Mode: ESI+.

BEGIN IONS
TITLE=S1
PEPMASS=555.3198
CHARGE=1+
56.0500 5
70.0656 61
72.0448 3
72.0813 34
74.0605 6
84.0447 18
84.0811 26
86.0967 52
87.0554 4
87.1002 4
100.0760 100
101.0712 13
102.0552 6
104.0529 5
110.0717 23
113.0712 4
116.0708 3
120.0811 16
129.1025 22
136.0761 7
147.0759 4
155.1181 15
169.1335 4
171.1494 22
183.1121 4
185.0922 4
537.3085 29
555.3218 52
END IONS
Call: Losses from the precursor: H2O to 537.3085. Low-mass fragments fit 171.1494 C9H19N2O+, 155.1181 C8H15N2O+, 136.0761 C8H10NO+, 120.0811 C8H10N+, 110.0717 C5H8N3+, 102.0552 C4H8NO2+, 101.0712 C4H9N2O+, 100.0760 C5H10NO+, 86.0967 C5H12N+, 84.0811 C5H10N+, 84.0447 C4H6NO+, 74.0605 C3H8NO+, 72.0813 C4H10N+, 70.0656 C4H8N+. Often a marker: 120.0811 (phenylalanine immonium), 110.0717 (histidine immonium), 86.0967 (leucine or isoleucine immonium); isomers are possible. Retention time: 147 s.

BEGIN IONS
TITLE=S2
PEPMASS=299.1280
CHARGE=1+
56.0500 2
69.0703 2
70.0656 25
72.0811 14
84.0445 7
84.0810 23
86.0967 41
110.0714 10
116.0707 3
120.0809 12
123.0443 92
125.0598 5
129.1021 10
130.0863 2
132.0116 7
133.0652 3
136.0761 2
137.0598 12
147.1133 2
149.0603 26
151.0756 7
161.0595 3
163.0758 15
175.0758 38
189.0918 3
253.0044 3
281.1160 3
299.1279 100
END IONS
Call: Low-mass fragments fit 125.0598 C7H9O2+, 123.0443 C7H7O2+, 120.0809 C8H10N+, 110.0714 C5H8N3+, 86.0967 C5H12N+, 84.0810 C5H10N+, 84.0445 C4H6NO+, 72.0811 C4H10N+, 70.0656 C4H8N+. Often a marker: 86.0967 (leucine or isoleucine immonium), 84.0810 (lysine or pipecolate immonium), 70.0656 (proline immonium); isomers are possible. Formula candidates: C11H19N6O2S+ 0.43. Retention time: 150 s.

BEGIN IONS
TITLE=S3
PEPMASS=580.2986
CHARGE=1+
70.0656 67 C4H8N+
72.0812 35 C4H10N+
74.0604 15 C3H8NO+
84.0447 17 C4H6NO+
84.0810 26 C5H10N+
86.0967 100 C5H12N+
87.0557 8 C3H7N2O+
88.0397 4
101.0710 10 C4H9N2O+
102.0552 8 C4H8NO2+
104.0529 4
110.0716 17 C5H8N3+
120.0809 19 C8H10N+
129.0661 4
129.1025 22
130.0500 4
130.0863 4
136.0759 19 C8H10NO+
147.1131 4 C6H15N2O2+
156.0768 10 C6H10N3O2+
169.1337 10 C9H17N2O+
182.0813 5 C9H12NO3+
185.0925 3
197.1292 9 C10H17N2O2+
199.1808 14 C11H23N2O+
200.1404 3
201.1241 3
477.2769 3
END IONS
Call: Tentative composition C25H43N5NaO9+. This ion alone may not settle the call. Retention time: 159 s.

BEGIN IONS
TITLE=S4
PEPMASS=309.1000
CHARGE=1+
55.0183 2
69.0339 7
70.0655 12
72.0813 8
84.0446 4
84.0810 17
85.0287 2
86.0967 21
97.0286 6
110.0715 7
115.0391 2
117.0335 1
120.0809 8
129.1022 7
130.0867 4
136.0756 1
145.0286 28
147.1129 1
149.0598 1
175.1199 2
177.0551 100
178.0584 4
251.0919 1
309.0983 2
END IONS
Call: Low-mass fragments fit 120.0809 C8H10N+, 110.0715 C5H8N3+, 97.0286 C5H5O2+, 86.0967 C5H12N+, 84.0810 C5H10N+, 72.0813 C4H10N+, 70.0655 C4H8N+, 69.0339 C4H5O+. Often a marker: 86.0967 (leucine or isoleucine immonium), 84.0810 (lysine or pipecolate immonium); isomers are possible. Formula candidates: C15H18ClN2O3+ 0.23. Retention time: 145 s.

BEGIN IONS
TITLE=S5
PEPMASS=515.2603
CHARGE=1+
70.0656 52 C4H8N+
72.0812 46 C4H10N+
74.0606 3
84.0446 10 C4H6NO+
84.0811 20 C5H10N+
86.0967 74 C5H12N+
101.0710 8 C4H9N2O+
102.0551 7 C4H8NO2+
110.0714 16 C5H8N3+
120.0807 12 C8H10N+
129.1024 23
130.0866 5 C6H12NO2+
136.0760 14 C8H10NO+
143.1181 2
147.1125 3 C6H15N2O2+
155.0815 2
157.0973 2
159.0769 6 C6H11N2O3+
167.0815 2
169.0973 2
169.1331 3
171.1124 2
171.1496 3 C9H19N2O+
175.1181 2
185.1649 2
187.1074 3
244.1655 8 C11H22N3O3+
515.2641 100 precursor
END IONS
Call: Tentative composition C28H36N4NaO4+. This ion alone may not settle the call. Retention time: 158 s.

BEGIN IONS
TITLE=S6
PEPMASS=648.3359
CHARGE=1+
70.0656 100 C4H8N+
72.0812 26 C4H10N+
74.0605 16 C3H8NO+
84.0447 17 C4H6NO+
84.0812 21 C5H10N+
86.0967 51 C5H12N+
101.0712 9 C4H9N2O+
110.0717 16 C5H8N3+
115.0866 5 C5H11N2O+
116.0712 6 C5H10NO2+
120.0811 7 C8H10N+
129.1025 28
136.0763 5 C8H10NO+
141.1030 9 C7H13N2O+
147.1136 7 C6H15N2O2+
169.0974 16 C8H13N2O2+
171.1136 7 C8H15N2O2+
185.0914 6
187.0724 5
200.1400 4 C9H18N3O2+
212.1043 5
226.1555 5 C11H20N3O2+
228.1357 9
240.1349 6 C11H18N3O3+
244.1658 19 C11H22N3O3+
259.8559 5
274.1409 6
620.1786 5
END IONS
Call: Likely formula C30H45N7O9 ([M+H]+, ion C30H46N7O9+). This scan alone may not settle the call. Retention time: 153 s.
Structure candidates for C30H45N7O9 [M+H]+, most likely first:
  12% CC(C)CC(N)C(=O)NC(CC(N)=O)C(=O)N1CCCC1C(=O)NC(C)C(=O)NC(C)C(=O)NC(Cc1ccc(O)cc1)C(=O)O (in silico)
  88% not listed

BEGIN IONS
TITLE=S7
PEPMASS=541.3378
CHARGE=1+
56.0500 14 C3H6N+
60.0449 7 C2H6NO+
70.0656 100 C4H8N+
72.0812 60 C4H10N+
74.0604 6 C3H8NO+
84.0446 19 C4H6NO+
84.0811 54 C5H10N+
86.0967 70 C5H12N+
101.0712 11 C4H9N2O+
102.0554 20 C4H8NO2+
104.0531 22
110.0716 16 C5H8N3+
112.1123 14 C7H14N+
116.0707 6 C5H10NO2+
120.0809 21 C8H10N+
129.1026 29
129.1389 15 C7H17N2+
130.0503 6 C5H8NO3+
130.0865 11 C6H12NO2+
136.0757 30 C8H10NO+
143.1180 10 C7H15N2O+
147.1133 11 C6H15N2O2+
157.1344 7 C8H17N2O+
169.1342 11 C9H17N2O+
191.0706 51 C11H11O3+
201.1233 6 C9H17N2O3+
244.1296 16 C10H18N3O4+
541.3406 29 precursor
END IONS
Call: Tentative composition C30H45N4O5+. Retention time: 155 s.

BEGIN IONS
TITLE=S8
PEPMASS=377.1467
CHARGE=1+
56.0499 6 C3H6N+
57.0339 7 C3H5O+
60.0448 3
69.0340 12 C4H5O+
69.0702 3
70.0656 51 C4H8N+
72.0812 42 C4H10N+
74.0604 8 C3H8NO+
75.0443 4
84.0445 15 C4H6NO+
84.0811 29 C5H10N+
86.0967 70 C5H12N+
87.1000 3
99.0442 9 C5H7O2+
102.0551 4
104.0528 6
110.0714 16 C5H8N3+
120.0811 27 C8H10N+
129.1025 29
130.0862 3
136.0758 10 C8H10NO+
147.1132 8 C6H15N2O2+
172.0877 6 C10H10N3+
185.0929 6 C8H13N2O3+
243.0880 100 C12H11N4O2+ (piece *n1c2nc(=O)[nH]c(=O)c-2nc2cc(C)c(C)cc21)
244.0910 7
359.1358 3
377.1465 96 precursor
END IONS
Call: Likely Riboflavin, Cc1cc2nc3c(=O)[nH]c(=O)nc-3n(CC(O)C(O)C(O)CO)c2cc1C (C17H20N4O6, [M+H]+). Likely class: Pteridines and derivatives. Retention time: 150 s.
Structure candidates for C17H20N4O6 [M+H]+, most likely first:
  86% Riboflavin, Cc1cc2nc3c(=O)[nH]c(=O)nc-3n(CC(O)C(O)C(O)CO)c2cc1C
  14% not listed

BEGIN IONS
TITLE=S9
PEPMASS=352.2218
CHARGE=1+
56.0500 7 C3H6N+
60.0448 7 C2H6NO+
70.0656 44 C4H8N+
71.0689 3
72.0812 47 C4H10N+
74.0604 3
84.0446 15 C4H6NO+
84.0811 29 C5H10N+
86.0967 75 C5H12N+
87.0556 7 C3H7N2O+
110.0717 16 C5H8N3+
120.0812 29 C8H10N+
129.1027 29
130.0658 3
130.0867 8 C6H12NO2+
136.0762 18 C8H10NO+
140.0685 3 C5H11NNaO2+
147.1132 7 C6H15N2O2+
150.0529 4 C6H9NNaO2+
154.0839 14 C6H13NNaO2+
159.1135 24 C7H15N2O2+
162.0549 14 C9H8NO2+
166.0869 14 C9H12NO2+
187.1082 9 C8H15N2O3+
239.1372 36 C10H20N2NaO3+
253.1194 6
253.1530 4 C11H22N2NaO3+ loss of C5H9NO
352.2222 100 precursor
END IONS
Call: Likely formula C16H31N3O4 ([M+Na]+, ion C16H31N3NaO4+). Retention time: 152 s.
Structure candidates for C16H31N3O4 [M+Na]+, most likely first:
  10% Val-Val-Ile, CCC(C)C(NC(=O)C(NC(=O)C(N)C(C)C)C(C)C)C(=O)O
  3% Val-Val-Leu, CC(C)CC(NC(=O)C(NC(=O)C(N)C(C)C)C(C)C)C(=O)O
  87% not listed

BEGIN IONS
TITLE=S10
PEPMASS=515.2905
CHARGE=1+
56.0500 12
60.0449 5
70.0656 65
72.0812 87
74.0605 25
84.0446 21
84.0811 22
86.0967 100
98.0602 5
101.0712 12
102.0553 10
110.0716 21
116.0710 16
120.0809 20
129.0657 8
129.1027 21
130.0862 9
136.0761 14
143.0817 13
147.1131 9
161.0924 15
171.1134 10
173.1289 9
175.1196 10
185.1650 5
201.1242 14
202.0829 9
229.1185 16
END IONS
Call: Formula candidates: C32H39N2O4+ 0.51. The first would be C32H38N2O4 as [M+H]+. Assuming C32H39N2O4+: fragment formulas: 229.1185 C10H17N2O4+, 201.1242 C9H17N2O3+, 185.1650 C10H21N2O+, 173.1289 C8H17N2O2+, 171.1134 C8H15N2O2+, 161.0924 C6H13N2O3+, 147.1131 C6H15N2O2+, 143.0817 C6H11N2O2+, 136.0761 C8H10NO+, 130.0862 C6H12NO2+, 129.0657 C5H9N2O2+, 120.0809 C8H10N+, 116.0710 C5H10NO2+, 102.0553 C4H8NO2+, 101.0712 C4H9N2O+, 98.0602 C5H8NO+, 86.0967 C5H12N+, 84.0811 C5H10N+, 84.0446 C4H6NO+, 74.0605 C3H8NO+, 72.0812 C4H10N+, 70.0656 C4H8N+, 60.0449 C2H6NO+, 56.0500 C3H6N+. Retention time: 149 s.

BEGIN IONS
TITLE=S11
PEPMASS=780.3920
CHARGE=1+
70.0656 28 C4H8N+
84.0811 9 C5H10N+
86.0967 100 C5H12N+
87.0558 9 C3H7N2O+
115.0868 10 C5H11N2O+
136.0753 7 C8H10NO+
143.0816 11 C6H11N2O2+
169.0975 10 C8H13N2O2+
185.0935 7
202.0825 30 C7H12N3O4+
211.1446 7 C11H19N2O2+
212.1038 12 C9H14N3O3+
214.1186 6 C9H16N3O3+
228.1344 23 C10H18N3O3+
230.1139 9 C9H16N3O4+
255.1084 9
256.0920 17 C8H12N6O4+•
273.1183 10 C9H21O9+
283.1399 23
297.1596 7 C18H21N2O2+
309.1204 7
327.1332 11
344.1576 20
364.9543 6
367.1909 7
376.8528 6
415.1964 7 C20H31O9+
439.2303 6
END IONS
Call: Tentative composition C34H54N9O12+. Retention time: 149 s.

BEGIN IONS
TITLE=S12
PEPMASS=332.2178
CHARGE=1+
60.0450 9 C2H6NO+
69.0702 2
70.0656 19 C4H8N+
72.0812 16 C4H10N+
74.0604 4
84.0447 5 C4H6NO+
84.0811 15 C5H10N+
86.0967 68 C5H12N+
87.0555 9 C3H7N2O+
87.0999 2
90.0552 4 C3H8NO2+
105.0666 2
110.0716 12 C5H8N3+
120.0812 23 C8H10N+
123.0442 6 C7H7O2+
128.1074 8 C7H14NO+
129.1026 14
130.0863 4 C6H12NO2+
132.1019 4
136.0762 2
147.1130 4
149.0602 6 C9H9O2+
173.1289 100 C8H17N2O2+
174.1319 5
183.1488 2
201.1237 18 C9H17N2O3+
233.1658 2
297.1128 2
END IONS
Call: Tentatively Ser-Ile-Leu, CCC(C)C(NC(=O)C(N)CO)C(=O)NC(CC(C)C)C(=O)O or a related isomer (C15H29N3O5, [M+H]+). Likely class: Carboxylic acids and derivatives. Retention time: 158 s.
Structure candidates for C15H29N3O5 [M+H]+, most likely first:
  16% Ser-Ile-Ile, CCC(C)C(NC(=O)C(NC(=O)C(N)CO)C(C)CC)C(=O)O
  10% Ser-Ile-Leu, CCC(C)C(NC(=O)C(N)CO)C(=O)NC(CC(C)C)C(=O)O
  4% Ser-Leu-Leu, CC(C)CC(NC(=O)C(CC(C)C)NC(=O)C(N)CO)C(=O)O
  4% Ser-Leu-Ile, CCC(C)C(NC(=O)C(CC(C)C)NC(=O)C(N)CO)C(=O)O
  66% not listed

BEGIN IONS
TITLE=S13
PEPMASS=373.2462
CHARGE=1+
70.0656 29 C4H8N+
72.0811 12 C4H10N+
83.0607 9 C4H7N2+
84.0446 14 C4H6NO+
84.0811 20 C5H10N+
86.0967 100 C5H12N+
101.0713 5 C4H9N2O+
110.0717 7 C5H8N3+
120.0813 9 C8H10N+
129.0662 20 C5H9N2O2+
129.1024 19
130.0655 3
130.0867 7 C6H12NO2+
132.1022 44 C6H14NO2+
136.0762 5 C8H10NO+
141.1024 4
143.1181 3
147.1128 8 C6H15N2O2+
157.1344 6 C8H17N2O+
159.0921 5 C10H11N2+
169.1339 5 C9H17N2O+
171.1131 3
196.1449 45 C10H18N3O+
197.1290 32 C10H17N2O2+
214.1553 20 C10H20N3O2+
224.1401 13 C11H18N3O2+
242.1501 5 C11H20N3O3+
355.2346 13 C17H31N4O4+ loss of H2O
END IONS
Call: Tentatively Gln-Leu-Ile, CCC(C)C(NC(=O)C(CC(C)C)NC(=O)C(N)CCC(N)=O)C(=O)O or a related isomer (C17H32N4O5, [M+H]+). Retention time: 151 s.
Structure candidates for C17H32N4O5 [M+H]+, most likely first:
  8% Gln-Ile-Leu, CCC(C)C(NC(=O)C(N)CCC(N)=O)C(=O)NC(CC(C)C)C(=O)O
  5% Gln-Leu-Ile, CCC(C)C(NC(=O)C(CC(C)C)NC(=O)C(N)CCC(N)=O)C(=O)O
  5% Gln-Leu-Leu, CC(C)CC(NC(=O)C(CC(C)C)NC(=O)C(N)CCC(N)=O)C(=O)O
  82% not listed

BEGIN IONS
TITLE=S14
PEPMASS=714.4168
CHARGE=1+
70.0655 33 C4H8N+
72.0812 17 C4H10N+
84.0448 4 C4H6NO+
84.0810 5 C5H10N+
86.0968 100 C5H12N+
101.0711 7 C4H9N2O+
110.0714 5 C5H8N3+
129.1026 5
130.0506 5 C5H8NO3+
143.1179 11 C7H15N2O+
147.0770 31 C5H11N2O3+
171.1125 10 C8H15N2O2+
185.1653 28 C10H21N2O+
187.0717 4
204.0994 11 C8H10N7+
213.1602 8 C11H21N2O2+
228.1347 6 C10H18N3O3+
242.1509 6 C11H20N3O3+
261.1202 15
313.2248 6 C15H29N4O3+
341.2198 17
355.2342 5
374.2036 5
426.3079 7
431.2260 4
454.3029 6
502.2625 15 C20H36N7O8+
635.7346 4
END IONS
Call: Tentative composition C31H56N9O10+. Retention time: 152 s.

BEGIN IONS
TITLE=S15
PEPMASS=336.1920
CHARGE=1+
56.0501 7 C3H6N+
70.0656 60 C4H8N+
72.0812 100 C4H10N+
74.0605 5 C3H8NO+
84.0447 16 C4H6NO+
84.0812 41 C5H10N+
85.0844 4
86.0968 99 C5H12N+
102.0547 5 C4H8NO2+
104.0530 4
110.0716 27 C5H8N3+
120.0810 56 C8H10N+
129.1027 30
130.0656 5 C9H8N+
130.0867 12 C6H12NO2+
132.0812 10 C9H10N+
136.0760 12 C8H10NO+
143.1183 75 C7H15N2O+
144.0814 4
147.1131 7 C6H15N2O2+
159.0923 26 C10H11N2+
166.0864 25 C9H12NO2+
170.0604 27 C11H8NO+
171.1131 26 C8H15N2O2+
175.0401 4
207.0659 14 C11H11O4+
237.1240 13 C12H17N2O3+ loss of C5H9NO
319.1112 6
END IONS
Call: Tentatively Ala-Val-Phe, CC(N)C(=O)NC(C(=O)NC(Cc1ccccc1)C(=O)O)C(C)C or a related isomer (C17H25N3O4, [M+H]+). Likely class: Polypeptides. Retention time: 153 s.
Structure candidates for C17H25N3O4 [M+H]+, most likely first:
  8% Gly-Leu-Phe, CC(C)CC(NC(=O)CN)C(=O)NC(Cc1ccccc1)C(=O)O
  6% Ala-Val-Phe, CC(N)C(=O)NC(C(=O)NC(Cc1ccccc1)C(=O)O)C(C)C
  4% Val-Ala-Phe, CC(NC(=O)C(N)C(C)C)C(=O)NC(Cc1ccccc1)C(=O)O
  82% not listed

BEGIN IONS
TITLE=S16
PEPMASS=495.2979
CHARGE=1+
56.0501 5 C3H6N+
70.0656 14 C4H8N+
72.0812 15 C4H10N+
84.0446 5 C4H6NO+
84.0811 19 C5H10N+
86.0967 27 C5H12N+
98.0966 8 C6H12N+
100.0759 19 C5H10NO+
110.0715 6 C5H8N3+
112.1123 20 C7H14N+
113.0711 5 C5H9N2O+
120.0811 10 C8H10N+
129.1023 8
129.1390 6 C7H17N2+
136.0758 8 C8H10NO+
155.1182 16 C8H15N2O+
156.0774 5 C6H10N3O2+
157.1337 4 C8H17N2O+
213.0917 5 C14H13O2+
225.0913 8 C15H13O2+
253.0864 5 C16H13O3+
271.0960 6
350.1750 5 C22H24NO3+
421.2130 8 C25H29N2O4+ loss of C3H10N2
452.2542 9 C26H34N3O4+ loss of C2H5N
466.2708 25 C27H36N3O4+ loss of CH3N
478.2703 9 C28H36N3O4+ loss of NH3
495.2975 100 precursor
END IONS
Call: Likely formula C28H38N4O4 ([M+H]+, ion C28H39N4O4+). Retention time: 147 s.
Structure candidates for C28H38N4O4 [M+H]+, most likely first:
  17% O=C1CC2NCCCNCCCCN(CCCN1)C(=O)CCc1ccc(O)c(c1)Oc1ccc2cc1 (in silico)
  83% not listed

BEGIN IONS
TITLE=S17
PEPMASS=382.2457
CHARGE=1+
56.0500 6 C3H6N+
70.0656 28 C4H8N+
72.0812 22 C4H10N+
74.0605 4
84.0449 9 C4H6NO+
84.0812 21 C5H10N+
86.0967 64 C5H12N+
87.0556 2
87.1001 2
88.0396 2
101.0710 2
102.0553 5 C4H8NO2+
104.0530 4
110.0715 47 C5H8N3+
116.0705 4 C5H10NO2+
120.0812 15 C8H10N+
129.1025 20
130.0864 6 C6H12NO2+
136.0762 13 C8H10NO+
147.1130 4 C6H15N2O2+
156.0772 100 C6H10N3O2+
159.0922 2
199.1806 6 C11H23N2O+
223.1082 4 C11H15N2O3+
251.1513 5 C12H19N4O2+
269.1611 10 C12H21N4O3+
285.1240 2
382.2466 10 precursor
END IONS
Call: Tentatively CCC(C)C(NC(=O)C(N)Cc1cnc[nH]1)C(=O)NC(CC(C)C)C(=O)O or a related isomer (C18H31N5O4, [M+H]+). Likely class: Polypeptides. Retention time: 146 s.

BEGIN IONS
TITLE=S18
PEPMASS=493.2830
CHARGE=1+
70.0656 28 C4H8N+
72.0812 28 C4H10N+
84.0447 6 C4H6NO+
84.0811 18 C5H10N+
86.0967 35 C5H12N+
98.0967 17 C6H12N+
100.0758 10 C5H10NO+
101.0711 5 C4H9N2O+
102.0551 4 C4H8NO2+
110.0713 10 C5H8N3+
112.1125 12 C7H14N+
119.0496 14 C8H7O+
120.0574 9 C8H8O+•
120.0809 14 C8H10N+
129.1025 14
129.1387 9 C7H17N2+
136.0760 5 C8H10NO+
143.1187 5 C7H15N2O+
155.1182 34 C8H15N2O+
212.1762 6 C11H22N3O+
214.1916 7 C11H24N3O+
229.2025 14 C11H25N4O+
251.0713 21 C16H11O3+
265.0865 48 C17H13O3+
419.1970 4 C25H27N2O4+ loss of C3H10N2
464.2556 11 C27H34N3O4+ loss of CH3N
476.2543 6 C28H34N3O4+ loss of NH3
493.2820 100 precursor
END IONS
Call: Tentative composition C28H37N4O4+. Retention time: 155 s.
Structure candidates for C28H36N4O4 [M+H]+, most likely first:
  21% O=C1C2c3cc(ccc3OC2c2ccc(O)cc2)C2CC(O)=NCCCN1CCCCNCCCN2
  79% not listed

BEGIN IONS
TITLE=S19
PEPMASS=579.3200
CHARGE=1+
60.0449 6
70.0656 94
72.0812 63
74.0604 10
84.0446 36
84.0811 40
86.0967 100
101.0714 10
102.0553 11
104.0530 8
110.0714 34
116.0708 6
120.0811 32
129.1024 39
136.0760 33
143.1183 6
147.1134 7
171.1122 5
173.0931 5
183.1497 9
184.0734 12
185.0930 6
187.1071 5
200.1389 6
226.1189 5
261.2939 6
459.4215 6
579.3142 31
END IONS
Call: Low-mass fragments fit 147.1134 C6H15N2O2+, 143.1183 C7H15N2O+, 136.0760 C8H10NO+, 120.0811 C8H10N+, 116.0708 C5H10NO2+, 110.0714 C5H8N3+, 102.0553 C4H8NO2+, 101.0714 C4H9N2O+, 86.0967 C5H12N+, 84.0811 C5H10N+, 84.0446 C4H6NO+, 74.0604 C3H8NO+, 72.0812 C4H10N+, 70.0656 C4H8N+, 60.0449 C2H6NO+. Often a marker: 136.0760 (tyrosine immonium), 120.0811 (phenylalanine immonium), 110.0714 (histidine immonium); isomers are possible. Retention time: 154 s.

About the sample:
Sample origin: Mus musculus
MS platform: Q Exactive
Study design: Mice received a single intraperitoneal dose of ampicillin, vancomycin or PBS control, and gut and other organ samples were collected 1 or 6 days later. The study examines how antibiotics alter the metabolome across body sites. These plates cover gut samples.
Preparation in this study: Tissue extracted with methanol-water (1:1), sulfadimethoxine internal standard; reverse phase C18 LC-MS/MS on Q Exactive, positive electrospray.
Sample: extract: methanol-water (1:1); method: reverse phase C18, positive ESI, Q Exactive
Title: ABX 3D Mouse Plates 1-16
Accession: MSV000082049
